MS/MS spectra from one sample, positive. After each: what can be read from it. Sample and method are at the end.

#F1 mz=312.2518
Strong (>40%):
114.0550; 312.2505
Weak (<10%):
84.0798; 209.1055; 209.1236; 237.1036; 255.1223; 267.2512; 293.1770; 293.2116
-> Tentative composition C18H34NO3+. A better scan would help confirm this. Confidence 0.88. It comes off at 291 s.
Assigned peaks: 84.0798 = C5H10N+ | 114.0550 = C5H8NO2+ | 312.2505 = C18H34NO3+ precursor

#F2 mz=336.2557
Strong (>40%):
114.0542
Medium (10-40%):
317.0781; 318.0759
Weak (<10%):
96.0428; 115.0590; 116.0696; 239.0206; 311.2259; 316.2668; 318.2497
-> Low-mass fragments fit 116.0696 C5H10NO2+, 114.0542 C5H8NO2+. It comes off at 297 s.

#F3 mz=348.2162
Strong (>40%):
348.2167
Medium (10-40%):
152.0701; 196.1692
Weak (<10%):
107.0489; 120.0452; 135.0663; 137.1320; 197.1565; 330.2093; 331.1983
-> C20H30NO4+; most likely C20H29NO4 as [M+H]+. No structure assigned. Confidence 0.80. It comes off at 321 s.
Assigned peaks: 107.0489 = C7H7O+ | 137.1320 = C10H17+ | 152.0701 = C8H10NO2+ | 196.1692 = C12H22NO+ | 348.2167 = C20H30NO4+ precursor

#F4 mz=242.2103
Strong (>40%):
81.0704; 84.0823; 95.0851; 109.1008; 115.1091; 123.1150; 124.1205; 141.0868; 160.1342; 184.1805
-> Tentative composition C14H28NO2+. It comes off at 322 s.

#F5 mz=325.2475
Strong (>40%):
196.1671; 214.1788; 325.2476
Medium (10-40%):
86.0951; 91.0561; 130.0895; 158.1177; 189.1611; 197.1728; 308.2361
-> Tentative composition C18H33N2O3+. A better scan would help confirm this. It comes off at 323 s.

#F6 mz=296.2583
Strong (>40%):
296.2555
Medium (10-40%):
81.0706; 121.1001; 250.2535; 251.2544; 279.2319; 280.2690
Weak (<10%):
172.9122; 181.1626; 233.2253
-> Neutral losses: NH3 to 279.2319, CH2O2 to 250.2535. Low-mass fragments fit 121.1001 C9H13+. It comes off at 347 s.

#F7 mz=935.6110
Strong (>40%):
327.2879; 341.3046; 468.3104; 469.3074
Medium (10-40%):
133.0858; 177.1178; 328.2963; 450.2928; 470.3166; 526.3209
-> Tentative composition C44H93N2O14P2+. This ion alone may not settle the call. Confidence 0.73. It comes off at 366 s.
Assigned peaks: 133.0858 = C6H13O3+ | 327.2879 = C20H39O3+ | 341.3046 = C21H41O3+ | 468.3104 = C29H42NO4+ | 526.3209 = C24H48NO11+

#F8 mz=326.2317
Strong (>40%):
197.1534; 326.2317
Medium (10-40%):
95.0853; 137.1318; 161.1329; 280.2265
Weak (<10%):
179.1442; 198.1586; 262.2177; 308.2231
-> C18H32NO4+; most likely C18H31NO4 as [M+H]+. No structure assigned. Confidence 0.82. It comes off at 383 s.
Assigned peaks: 95.0853 = C7H11+ | 137.1318 = C10H17+ | 161.1329 = C12H17+ | 197.1534 = C12H21O2+ | 280.2265 = C17H30NO2+ | 326.2317 = C18H32NO4+ precursor

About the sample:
Organism or sample type: Homo sapiens
Mass spectrometer: maXis
Study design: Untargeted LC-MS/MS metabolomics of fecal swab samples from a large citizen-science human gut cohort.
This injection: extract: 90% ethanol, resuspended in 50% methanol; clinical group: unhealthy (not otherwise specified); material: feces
Title: AmericanGut3K dataset
